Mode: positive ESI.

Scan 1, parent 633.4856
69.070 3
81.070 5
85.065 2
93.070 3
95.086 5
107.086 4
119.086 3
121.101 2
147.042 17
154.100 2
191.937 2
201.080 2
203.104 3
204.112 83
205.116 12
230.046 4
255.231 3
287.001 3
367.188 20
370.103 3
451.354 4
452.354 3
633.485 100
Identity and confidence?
Fragments with one fitting formula: 107.086 C8H11+, 95.086 C7H11+, 81.070 C6H9+. It comes off at 10.1 min.

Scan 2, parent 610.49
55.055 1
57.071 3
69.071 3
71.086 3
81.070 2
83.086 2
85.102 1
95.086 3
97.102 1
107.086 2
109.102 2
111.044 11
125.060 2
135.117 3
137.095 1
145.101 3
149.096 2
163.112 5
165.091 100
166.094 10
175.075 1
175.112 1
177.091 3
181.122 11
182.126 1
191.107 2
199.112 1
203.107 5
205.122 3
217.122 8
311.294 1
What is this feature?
Fragments with one fitting formula: 163.112 C11H15O+, 111.044 C6H7O2+. It comes off at 10.1 min.

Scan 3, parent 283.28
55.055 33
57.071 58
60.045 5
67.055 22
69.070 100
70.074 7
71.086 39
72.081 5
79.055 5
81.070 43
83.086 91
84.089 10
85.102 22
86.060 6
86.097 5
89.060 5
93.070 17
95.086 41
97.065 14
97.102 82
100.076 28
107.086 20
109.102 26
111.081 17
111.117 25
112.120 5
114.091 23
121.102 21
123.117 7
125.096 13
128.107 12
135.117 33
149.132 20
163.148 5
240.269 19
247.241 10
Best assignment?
Fragments with one fitting formula: 83.086 C6H11+, 81.070 C6H9+, 79.055 C6H7+, 72.081 C4H10N+, 71.086 C5H11+, 69.070 C5H9+, 67.055 C5H7+, 60.045 C2H6NO+. It comes off at 10.3 min.

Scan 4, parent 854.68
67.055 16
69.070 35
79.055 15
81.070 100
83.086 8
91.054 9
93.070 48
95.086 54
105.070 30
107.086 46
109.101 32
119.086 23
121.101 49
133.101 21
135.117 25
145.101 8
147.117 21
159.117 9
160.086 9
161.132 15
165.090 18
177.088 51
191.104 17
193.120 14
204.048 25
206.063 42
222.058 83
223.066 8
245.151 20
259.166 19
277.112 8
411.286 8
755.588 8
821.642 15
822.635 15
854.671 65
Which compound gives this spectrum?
Fragments with one fitting formula: 161.132 C12H17+, 119.086 C9H11+, 109.101 C8H13+, 107.086 C8H11+, 105.070 C8H9+, 95.086 C7H11+, 93.070 C7H9+, 91.054 C7H7+, 83.086 C6H11+, 81.070 C6H9+, 79.055 C6H7+, 69.070 C5H9+, 67.055 C5H7+. It comes off at 10.1 min.

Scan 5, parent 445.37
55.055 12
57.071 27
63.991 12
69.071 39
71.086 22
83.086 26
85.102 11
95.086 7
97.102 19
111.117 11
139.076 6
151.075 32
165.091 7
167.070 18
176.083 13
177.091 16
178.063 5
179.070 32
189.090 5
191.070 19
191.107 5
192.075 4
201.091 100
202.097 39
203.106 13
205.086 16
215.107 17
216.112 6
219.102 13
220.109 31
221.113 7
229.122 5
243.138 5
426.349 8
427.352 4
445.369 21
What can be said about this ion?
Fragments with one fitting formula: 139.076 C8H11O2+, 111.117 C8H15+, 97.102 C7H13+, 95.086 C7H11+, 85.102 C6H13+, 83.086 C6H11+, 71.086 C5H11+. It comes off at 10.2 min.

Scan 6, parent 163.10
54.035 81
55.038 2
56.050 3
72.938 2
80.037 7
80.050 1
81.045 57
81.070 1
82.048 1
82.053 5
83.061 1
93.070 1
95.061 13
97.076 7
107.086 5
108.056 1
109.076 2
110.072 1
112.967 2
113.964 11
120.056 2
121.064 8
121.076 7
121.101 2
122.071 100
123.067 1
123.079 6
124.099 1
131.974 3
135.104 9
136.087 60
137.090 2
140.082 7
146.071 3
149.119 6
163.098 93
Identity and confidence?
Fragments with one fitting formula: 121.076 C7H9N2+, 95.061 C5H7N2+, 81.045 C4H5N2+. It comes off at 10.1 min.

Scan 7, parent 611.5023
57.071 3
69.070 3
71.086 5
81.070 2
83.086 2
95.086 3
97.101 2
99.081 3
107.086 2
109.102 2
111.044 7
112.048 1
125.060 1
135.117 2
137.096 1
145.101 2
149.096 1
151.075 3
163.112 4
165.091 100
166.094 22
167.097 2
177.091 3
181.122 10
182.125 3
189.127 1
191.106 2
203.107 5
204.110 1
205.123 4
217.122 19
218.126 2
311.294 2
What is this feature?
Fragments with one fitting formula: 111.044 C6H7O2+, 71.086 C5H11+. It comes off at 10.1 min.

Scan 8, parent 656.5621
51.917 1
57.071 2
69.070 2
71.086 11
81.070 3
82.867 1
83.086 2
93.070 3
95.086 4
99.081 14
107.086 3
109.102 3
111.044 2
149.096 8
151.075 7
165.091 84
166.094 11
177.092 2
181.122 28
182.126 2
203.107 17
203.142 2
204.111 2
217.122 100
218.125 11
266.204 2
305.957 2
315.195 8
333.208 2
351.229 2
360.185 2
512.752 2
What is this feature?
Fragments with one fitting formula: 149.096 C10H13O+, 99.081 C6H11O+, 71.086 C5H11+. It comes off at 10.1 min.

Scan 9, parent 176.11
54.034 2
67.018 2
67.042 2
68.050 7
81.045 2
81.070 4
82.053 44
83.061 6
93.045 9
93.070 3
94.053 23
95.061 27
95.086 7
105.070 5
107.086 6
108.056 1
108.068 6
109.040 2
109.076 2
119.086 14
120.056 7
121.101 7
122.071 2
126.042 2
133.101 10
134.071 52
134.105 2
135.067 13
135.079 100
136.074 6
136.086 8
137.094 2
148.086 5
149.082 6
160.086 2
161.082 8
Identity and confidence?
Not annotated. It comes off at 10.3 min.

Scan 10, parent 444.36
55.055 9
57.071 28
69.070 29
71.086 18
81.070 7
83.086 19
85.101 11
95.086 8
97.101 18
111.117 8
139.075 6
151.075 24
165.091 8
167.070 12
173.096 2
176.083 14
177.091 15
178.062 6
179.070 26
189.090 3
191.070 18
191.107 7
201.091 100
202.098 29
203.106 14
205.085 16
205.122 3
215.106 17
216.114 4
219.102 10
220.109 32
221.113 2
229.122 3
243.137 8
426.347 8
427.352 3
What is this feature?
Fragments with one fitting formula: 111.117 C8H15+, 97.101 C7H13+, 95.086 C7H11+, 85.101 C6H13+, 83.086 C6H11+, 81.070 C6H9+, 71.086 C5H11+, 69.070 C5H9+, 57.071 C4H9+. It comes off at 10.2 min.

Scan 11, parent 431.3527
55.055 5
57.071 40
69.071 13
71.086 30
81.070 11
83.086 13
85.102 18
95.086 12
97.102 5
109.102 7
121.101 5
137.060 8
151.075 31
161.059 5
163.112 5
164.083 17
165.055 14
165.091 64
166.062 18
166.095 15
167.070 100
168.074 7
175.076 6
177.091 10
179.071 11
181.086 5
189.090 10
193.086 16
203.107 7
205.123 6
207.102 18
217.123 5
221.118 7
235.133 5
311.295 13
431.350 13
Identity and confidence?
Fragments with one fitting formula: 109.102 C8H13+, 97.102 C7H13+, 95.086 C7H11+, 85.102 C6H13+, 83.086 C6H11+, 81.070 C6H9+, 71.086 C5H11+, 69.071 C5H9+. It comes off at 10.2 min.

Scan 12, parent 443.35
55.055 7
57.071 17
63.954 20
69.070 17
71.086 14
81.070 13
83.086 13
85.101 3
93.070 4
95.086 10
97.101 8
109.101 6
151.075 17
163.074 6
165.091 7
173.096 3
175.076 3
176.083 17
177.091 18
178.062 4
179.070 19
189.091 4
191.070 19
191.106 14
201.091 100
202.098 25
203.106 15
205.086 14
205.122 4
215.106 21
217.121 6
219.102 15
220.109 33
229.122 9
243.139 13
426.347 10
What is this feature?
Fragments with one fitting formula: 109.101 C8H13+, 97.101 C7H13+, 95.086 C7H11+, 83.086 C6H11+, 81.070 C6H9+, 71.086 C5H11+, 69.070 C5H9+, 57.071 C4H9+, 55.055 C4H7+. It comes off at 10.2 min.

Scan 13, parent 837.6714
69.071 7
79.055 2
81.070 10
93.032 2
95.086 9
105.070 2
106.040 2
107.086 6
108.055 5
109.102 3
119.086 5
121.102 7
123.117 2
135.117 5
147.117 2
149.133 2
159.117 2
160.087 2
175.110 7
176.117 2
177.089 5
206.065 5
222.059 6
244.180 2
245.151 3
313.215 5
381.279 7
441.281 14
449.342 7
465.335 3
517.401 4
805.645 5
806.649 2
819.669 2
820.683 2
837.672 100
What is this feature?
Fragments with one fitting formula: 160.087 C9H10N3+, 119.086 C9H11+, 109.102 C8H13+, 108.055 C5H6N3+, 107.086 C8H11+, 106.040 C5H4N3+, 105.070 C8H9+, 95.086 C7H11+, 81.070 C6H9+, 79.055 C6H7+, 69.071 C5H9+. It comes off at 10.3 min.

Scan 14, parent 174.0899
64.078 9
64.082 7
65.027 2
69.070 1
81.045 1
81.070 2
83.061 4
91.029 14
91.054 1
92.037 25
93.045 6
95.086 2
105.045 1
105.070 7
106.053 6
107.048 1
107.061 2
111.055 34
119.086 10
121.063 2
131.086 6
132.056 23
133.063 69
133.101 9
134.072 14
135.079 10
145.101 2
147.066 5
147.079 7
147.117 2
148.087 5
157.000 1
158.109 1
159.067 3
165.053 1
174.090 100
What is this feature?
Fragments with one fitting formula: 134.072 C7H8N3+, 132.056 C7H6N3+, 131.086 C10H11+, 119.086 C9H11+, 105.070 C8H9+. It comes off at 10.3 min.

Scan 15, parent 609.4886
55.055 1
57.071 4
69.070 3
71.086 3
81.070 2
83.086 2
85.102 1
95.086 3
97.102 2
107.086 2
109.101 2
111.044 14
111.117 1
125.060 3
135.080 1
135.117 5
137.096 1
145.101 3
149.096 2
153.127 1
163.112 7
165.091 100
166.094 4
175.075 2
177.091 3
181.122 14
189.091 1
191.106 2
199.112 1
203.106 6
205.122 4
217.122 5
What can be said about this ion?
Fragments with one fitting formula: 163.112 C11H15O+, 111.044 C6H7O2+. It comes off at 10.1 min.

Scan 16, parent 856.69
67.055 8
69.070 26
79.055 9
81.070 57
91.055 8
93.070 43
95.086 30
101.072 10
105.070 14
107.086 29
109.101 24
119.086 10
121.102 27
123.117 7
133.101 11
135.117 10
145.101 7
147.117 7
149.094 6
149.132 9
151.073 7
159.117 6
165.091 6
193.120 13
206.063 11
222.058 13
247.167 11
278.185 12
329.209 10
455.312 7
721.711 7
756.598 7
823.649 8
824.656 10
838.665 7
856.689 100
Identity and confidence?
Fragments with one fitting formula: 119.086 C9H11+, 109.101 C8H13+, 107.086 C8H11+, 105.070 C8H9+, 101.072 C4H9N2O+, 95.086 C7H11+, 93.070 C7H9+, 91.055 C7H7+, 81.070 C6H9+, 69.070 C5H9+, 67.055 C5H7+. It comes off at 10.1 min.

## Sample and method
Sample origin: Euphorbiaceae
Acquired on: Q-Exactive Plus
Preparation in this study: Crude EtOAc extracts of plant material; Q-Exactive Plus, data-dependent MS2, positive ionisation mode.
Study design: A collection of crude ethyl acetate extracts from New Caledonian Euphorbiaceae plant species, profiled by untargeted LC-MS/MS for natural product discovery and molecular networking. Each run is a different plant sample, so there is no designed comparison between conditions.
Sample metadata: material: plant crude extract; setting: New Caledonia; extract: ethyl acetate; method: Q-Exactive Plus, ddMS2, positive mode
Data set: New Caledonian Euphorbiaceae part1
Tags: euphorbiaceae, new-caledonia
